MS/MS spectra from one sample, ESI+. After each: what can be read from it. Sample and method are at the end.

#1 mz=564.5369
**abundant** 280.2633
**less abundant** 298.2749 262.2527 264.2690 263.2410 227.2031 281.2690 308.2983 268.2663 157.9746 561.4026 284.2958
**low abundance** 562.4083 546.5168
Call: Likely formula C36H69NO3 ([M+H]+, ion C36H70NO3+). Elutes at 624 s.
Annotated peaks: 227.2031 C14H27O2+ | 262.2527 C18H32N+ | 264.2690 C18H34N+ | 268.2663 C17H34NO+ | 280.2633 C18H34NO+ | 284.2958 C18H38NO+ | 298.2749 C18H36NO2+ | 308.2983 C20H38NO+

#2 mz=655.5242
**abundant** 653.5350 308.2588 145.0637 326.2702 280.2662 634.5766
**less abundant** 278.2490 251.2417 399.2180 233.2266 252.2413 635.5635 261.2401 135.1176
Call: Best ion formula, uncertain: C37H71N2O7+. Elutes at 621 s.
Annotated peaks: 135.1176 C10H15+ | 145.0637 C10H9O+ | 233.2266 C17H29+ | 278.2490 C18H32NO+ | 280.2662 C18H34NO+ | 308.2588 C19H34NO2+ | 326.2702 C19H36NO3+
Ranked candidates for C37H70N2O7 [M+H]+: 39% CC(C)CCCCCCCCCCCC(=O)OC(CCCCCCCCCCCC(C)C)CC(=O)NCC(=O)NC(CO)C(=O)O | 7% NAGlySer 15:0/17:0, CCCCCCCCCCCCCCC(=O)OC(CCCCCCCC)CCCCCCCC(=O)NCC(=O)NC(CO)C(=O)O | 5% CCCC(C)CCCCCCCCCC(CC(=O)NCC(=O)NC(CO)C(=O)O)OC(=O)CCCCCCCCCCCC(C)C | 49% something else

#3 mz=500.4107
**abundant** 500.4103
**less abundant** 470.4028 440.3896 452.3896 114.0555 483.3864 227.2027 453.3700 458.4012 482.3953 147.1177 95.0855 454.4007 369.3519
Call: Likely formula C32H53NO3 ([M+H]+, ion C32H54NO3+). Elutes at 630 s.
Annotated peaks: 95.0855 C7H11+ | 114.0555 C5H8NO2+ | 147.1177 C11H15+ | 227.2027 C14H27O2+ | 369.3519 C27H45+ | 440.3896 C30H50NO+ | 452.3896 C31H50NO+ | 453.3700 C31H49O2+ | 458.4012 C30H52NO2+ | 470.4028 C31H52NO2+ | 483.3864 C32H51O3+ | 500.4103 C32H54NO3+ (precursor)

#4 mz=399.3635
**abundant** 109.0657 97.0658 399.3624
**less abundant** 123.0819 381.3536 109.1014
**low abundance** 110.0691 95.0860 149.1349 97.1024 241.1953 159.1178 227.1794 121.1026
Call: Tentatively campest-4-en-3-one, CC(C)C(C)CCC(C)C1CCC2C3CCC4=CC(=O)CCC4(C)C3CCC12C (C28H46O, [M+H]+). Elutes at 632 s.
Annotated peaks: 95.0860 C7H11+ | 97.0658 C6H9O+ | 97.1024 C7H13+ | 109.0657 C7H9O+ | 109.1014 C8H13+ | 121.1026 C9H13+ | 123.0819 C8H11O+ | 159.1178 C12H15+ | 227.1794 C17H23+ | 241.1953 C18H25+ | 381.3536 C28H45+ | 399.3624 C28H47O+ (precursor)
Ranked candidates for C28H46O [M+H]+: 69% campest-4-en-3-one, CC(C)C(C)CCC(C)C1CCC2C3CCC4=CC(=O)CCC4(C)C3CCC12C | 3% CCC(C)CCCC(C)C1CCC2C3CCC4=CC(=O)CCC4(C)C3CCC12C | 28% something else

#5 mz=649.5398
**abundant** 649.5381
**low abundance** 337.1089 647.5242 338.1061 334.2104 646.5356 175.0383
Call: Formula candidates: C38H74NaO6+ (score 0.09, explains 88%). Elutes at 699 s.

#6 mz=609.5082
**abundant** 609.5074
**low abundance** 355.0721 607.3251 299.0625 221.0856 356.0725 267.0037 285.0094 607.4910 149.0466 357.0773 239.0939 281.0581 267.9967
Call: Reads as siloxane background ion. Elutes at 675 s.

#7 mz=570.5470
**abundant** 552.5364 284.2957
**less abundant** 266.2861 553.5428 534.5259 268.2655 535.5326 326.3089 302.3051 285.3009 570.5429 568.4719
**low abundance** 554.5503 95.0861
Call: A weak lead: Cer 35:0;O3, C35H71NO4, [M+H]+. Elutes at 638 s.
Annotated peaks: 95.0861 C7H11+ | 266.2861 C18H36N+ | 268.2655 C17H34NO+ | 284.2957 C18H38NO+ | 302.3051 C18H40NO2+ | 326.3089 C20H40NO2+ | 534.5259 C35H68NO2+ | 552.5364 C35H70NO3+ | 570.5429 C35H72NO4+ (precursor)

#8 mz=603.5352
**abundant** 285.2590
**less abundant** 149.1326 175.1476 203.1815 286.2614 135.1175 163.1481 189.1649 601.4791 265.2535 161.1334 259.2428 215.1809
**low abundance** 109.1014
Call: By mass alone: 161.1334 C12H17+, 135.1175 C10H15+, 109.1014 C8H13+. Formula candidates: C34H71N2O6+ (score 0.12, explains 89%). Elutes at 642 s.

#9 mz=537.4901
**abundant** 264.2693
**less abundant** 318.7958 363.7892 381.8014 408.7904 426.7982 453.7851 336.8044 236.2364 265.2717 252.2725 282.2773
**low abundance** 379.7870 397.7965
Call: Best ion formula, uncertain: C34H65O4+. Another ion of the same compound would help confirm this. Some main peaks are unassigned, so the spectrum may be mixed. Elutes at 625 s.

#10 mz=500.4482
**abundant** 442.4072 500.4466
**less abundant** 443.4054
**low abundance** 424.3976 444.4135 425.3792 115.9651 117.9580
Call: Likely formula C33H57NO2 ([M+H]+, ion C33H58NO2+). Elutes at 678 s.
Annotated peaks: 424.3976 C30H50N+ | 425.3792 C30H49O+ | 442.4072 C30H52NO+ | 500.4466 C33H58NO2+ (precursor)

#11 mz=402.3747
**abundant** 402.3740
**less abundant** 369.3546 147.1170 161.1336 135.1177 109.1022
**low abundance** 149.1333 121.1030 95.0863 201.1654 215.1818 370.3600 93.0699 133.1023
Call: Likely formula C27H47NO ([M+H]+, ion C27H48NO+). Elutes at 618 s.
Annotated peaks: 93.0699 C7H9+ | 95.0863 C7H11+ | 109.1022 C8H13+ | 121.1030 C9H13+ | 133.1023 C10H13+ | 135.1177 C10H15+ | 147.1170 C11H15+ | 149.1333 C11H17+ | 161.1336 C12H17+ | 201.1654 C15H21+ | 215.1818 C16H23+ | 402.3740 C27H48NO+ (precursor)
Ranked candidates for C27H47NO [M+H]+: 28% CC(C)CCCC(C)C1CCC2C3CC=C4CC(NO)CCC4(C)C3CCC12C | 6% CNC(C)CCCC(C)C1CCC2C3CC=C4CC(O)CCC4(C)C3CCC12C | 5% CC(C)CCCC(C)C1CCC2C3CC=C4CC(ON)CCC4(C)C3CCC12C | 4% CC(C)CCCC(C)C1CCC2C3CC(=NO)C4CCCCC4(C)C3CCC12C | 57% something else

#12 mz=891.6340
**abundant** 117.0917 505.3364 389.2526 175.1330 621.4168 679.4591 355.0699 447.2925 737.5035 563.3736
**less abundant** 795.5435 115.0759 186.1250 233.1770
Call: Not annotated. Elutes at 633 s.

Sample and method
Sample origin: Homo sapiens
MS platform: maXis
Sample metadata: treatment: before probiotic supplement; material: rectal swab; clinical group: pregnant; method: C18 RP-UHPLC, positive, Bruker maXis Impact
Data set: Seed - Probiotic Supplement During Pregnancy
